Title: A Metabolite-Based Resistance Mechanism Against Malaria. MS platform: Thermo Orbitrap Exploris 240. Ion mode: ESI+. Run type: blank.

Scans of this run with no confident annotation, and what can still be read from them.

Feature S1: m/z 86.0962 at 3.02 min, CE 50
strong (>30%): 44.0495 [C2H6N+] 67.9169 86.0966 [C5H12N+ precursor]
Result: Composition C5H12N+; not identified further. A better scan would help confirm this. Confidence 0.98. The spectrum may be mixed.
Chance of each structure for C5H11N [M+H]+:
  Piperidine, C1CCNCC1: 0.10
  something else: 0.90

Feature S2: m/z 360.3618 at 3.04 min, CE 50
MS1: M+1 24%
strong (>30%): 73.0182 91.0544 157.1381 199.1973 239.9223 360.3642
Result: Tentative composition C25H46N+.

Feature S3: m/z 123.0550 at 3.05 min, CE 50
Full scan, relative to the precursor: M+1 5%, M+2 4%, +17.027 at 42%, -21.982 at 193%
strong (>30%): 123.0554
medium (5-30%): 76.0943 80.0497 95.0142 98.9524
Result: Tentative composition C6H7N2O+.

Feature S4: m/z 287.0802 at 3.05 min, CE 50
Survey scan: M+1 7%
strong (>30%): 97.0048 [CH6O3P+] 177.0676 [C7H14O3P+] 180.0806 181.0897
Result: Tentative composition C9H21O6P2+. A better scan would help confirm this. Confidence 0.80.

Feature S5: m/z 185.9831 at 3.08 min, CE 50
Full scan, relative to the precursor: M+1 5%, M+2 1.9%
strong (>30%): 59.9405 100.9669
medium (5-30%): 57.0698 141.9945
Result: Likely inorganic or metal-containing ion. Confidence 0.80.

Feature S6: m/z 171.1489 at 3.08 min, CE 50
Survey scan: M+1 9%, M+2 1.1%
strong (>30%): 46.0652 [C2H8N+] 72.0445 [C3H6NO+] 83.0858 [C6H11+ (*C1CCCCC1)] 89.0711 [C3H9N2O+] 171.1499 [C9H19N2O+ precursor]
medium (5-30%): 45.0217 55.0541 [C4H7+] 84.8859 113.0601 146.0957
Result: Likely 3-Cyclohexyl-1,1-dimethylurea, CN(C)C(=O)NC1CCCCC1 (C9H18N2O, [M+H]+). Likely class: Organic carbonic acids and derivatives. Confidence 0.90.
Chance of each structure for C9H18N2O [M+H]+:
  3-Cyclohexyl-1,1-dimethylurea, CN(C)C(=O)NC1CCCCC1: 0.90
  something else: 0.10

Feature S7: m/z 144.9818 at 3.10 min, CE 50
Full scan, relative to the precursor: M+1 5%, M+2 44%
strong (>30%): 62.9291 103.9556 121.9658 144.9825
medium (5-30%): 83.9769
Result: Likely inorganic or metal-containing ion. Confidence 0.65.

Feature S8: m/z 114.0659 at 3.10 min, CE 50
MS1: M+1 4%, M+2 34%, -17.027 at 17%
strong (>30%): 44.0495 [C2H6N+] 114.0663 [C4H8N3O+ precursor]
medium (5-30%): 45.9065 66.9671 82.9490 101.1238
Result: C4H8N3O+; most likely C4H7N3O as [M+H]+. No structure assigned. A better scan would help confirm this. Confidence 0.87.
Chance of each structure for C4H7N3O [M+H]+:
  Creatinine, CN1CC(=O)NC1=N: 0.13
  something else: 0.87

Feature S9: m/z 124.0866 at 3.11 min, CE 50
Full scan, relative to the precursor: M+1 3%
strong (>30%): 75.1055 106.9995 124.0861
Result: Tentative composition C6H10N3+. A better scan would help confirm this.

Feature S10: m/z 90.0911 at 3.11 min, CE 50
strong (>30%): 44.0494 [C2H6N+] 72.0807 [C4H10N+] 90.0914 [C4H12NO+ precursor]
medium (5-30%): 48.9146
Result: Tentative composition C4H12NO+. Confidence 0.89. The spectrum may be mixed.
Chance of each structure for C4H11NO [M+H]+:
  Dimethylethanolamine, CN(C)CCO: 0.30
  2-(ethylamino)ethanol, CCNCCO: 0.04
  something else: 0.66

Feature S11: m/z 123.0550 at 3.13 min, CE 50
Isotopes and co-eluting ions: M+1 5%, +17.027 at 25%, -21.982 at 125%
strong (>30%): 123.0552 [C6H7N2O+ precursor]
medium (5-30%): 76.0944 80.0496 [C5H6N+]
Result: C6H7N2O+; most likely C6H6N2O as [M+H]+. No structure assigned. A better scan would help confirm this. Confidence 0.80.
Chance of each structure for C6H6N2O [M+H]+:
  Nicotinamide, NC(=O)c1cccnc1: 0.39
  Isonicotinamide, NC(=O)c1ccncc1: 0.07
  4H-pyrrolo[1,2-e][1,2,5]oxadiazine, C1=NOc2cccn2C1: 0.03
  something else: 0.51

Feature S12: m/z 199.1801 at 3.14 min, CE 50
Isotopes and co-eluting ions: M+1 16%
strong (>30%): 74.0965 [C4H12N+]
medium (5-30%): 83.9335 84.8748 100.0756 [C5H10NO+]
Result: C11H23N2O+; most likely C11H22N2O as [M+H]+. No structure assigned. Confidence 0.71.
Chance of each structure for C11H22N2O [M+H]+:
  3-cyclohexyl-1,1-diethylurea, CCN(CC)C(=O)NC1CCCCC1: 0.26
  something else: 0.74

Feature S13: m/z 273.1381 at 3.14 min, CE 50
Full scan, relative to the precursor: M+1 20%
strong (>30%): 107.0172 120.0198 167.0733 [C12H9N+•] 175.2054 180.0812 [C13H10N+]
Result: Composition C19H17N2+; not identified further. A better scan would help confirm this. Confidence 0.94.
Chance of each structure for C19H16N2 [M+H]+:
  N,N'-diphenylbenzenecarboximidamide, c1ccc(N=C(Nc2ccccc2)c2ccccc2)cc1: 0.21
  N-(benzhydrylideneamino)aniline, c1ccc(NN=C(c2ccccc2)c2ccccc2)cc1: 0.05
  something else: 0.74

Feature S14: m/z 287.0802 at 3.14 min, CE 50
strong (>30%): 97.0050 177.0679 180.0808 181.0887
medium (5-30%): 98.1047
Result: Tentative composition C9H21O6P2+. A better scan would help confirm this. Some main peaks are unassigned, so the spectrum may be mixed. The spectrum may be mixed.

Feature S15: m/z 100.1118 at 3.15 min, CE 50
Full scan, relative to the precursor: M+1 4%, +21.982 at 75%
strong (>30%): 83.0856 [C6H11+] 100.1119 [C6H14N+ precursor]
medium (5-30%): 50.0758
Result: Composition C6H14N+; not identified further. A better scan would help confirm this. Confidence 0.98.

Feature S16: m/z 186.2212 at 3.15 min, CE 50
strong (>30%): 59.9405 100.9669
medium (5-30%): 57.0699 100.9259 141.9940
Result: Tentative composition C12H28N+. Some main peaks are unassigned, so the spectrum may be mixed. The spectrum may be mixed.

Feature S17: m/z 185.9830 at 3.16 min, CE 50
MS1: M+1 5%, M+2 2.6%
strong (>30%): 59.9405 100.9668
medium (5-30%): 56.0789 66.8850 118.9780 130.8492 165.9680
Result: Likely inorganic or metal-containing ion. Confidence 0.80.

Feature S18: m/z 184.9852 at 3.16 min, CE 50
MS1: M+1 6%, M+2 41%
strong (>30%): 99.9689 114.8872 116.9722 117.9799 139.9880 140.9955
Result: Likely inorganic or metal-containing ion. Confidence 0.80.

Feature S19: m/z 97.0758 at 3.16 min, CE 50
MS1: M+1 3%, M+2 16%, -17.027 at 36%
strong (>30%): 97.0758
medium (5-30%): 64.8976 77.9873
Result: Composition C5H9N2+; not identified further. A better scan would help confirm this.

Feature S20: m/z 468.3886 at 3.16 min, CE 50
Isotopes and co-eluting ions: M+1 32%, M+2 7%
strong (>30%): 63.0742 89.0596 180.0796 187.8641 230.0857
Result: Tentative composition C24H54NO7+. A better scan would help confirm this. Some main peaks are unassigned, so the spectrum may be mixed.

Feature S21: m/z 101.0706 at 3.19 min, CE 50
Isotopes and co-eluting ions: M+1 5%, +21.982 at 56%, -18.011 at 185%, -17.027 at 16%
strong (>30%): 59.0603 [C2H7N2+]
medium (5-30%): 49.9438 59.9137 60.0444 [C2H6NO+] 101.0707 [C4H9N2O+ precursor]
Result: C4H9N2O+; most likely C4H8N2O as [M+H]+. No structure assigned. A better scan would help confirm this. Confidence 0.91.
Chance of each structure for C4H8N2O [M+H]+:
  N-(methyliminomethyl)acetamide, CN=CNC(C)=O: 0.07
  N-(1-aminoethylidene)acetamide, CC(=O)N=C(C)N: 0.05
  something else: 0.88

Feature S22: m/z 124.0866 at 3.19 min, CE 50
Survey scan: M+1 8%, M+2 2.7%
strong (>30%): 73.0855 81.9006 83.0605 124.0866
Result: Tentative composition C6H10N3+.
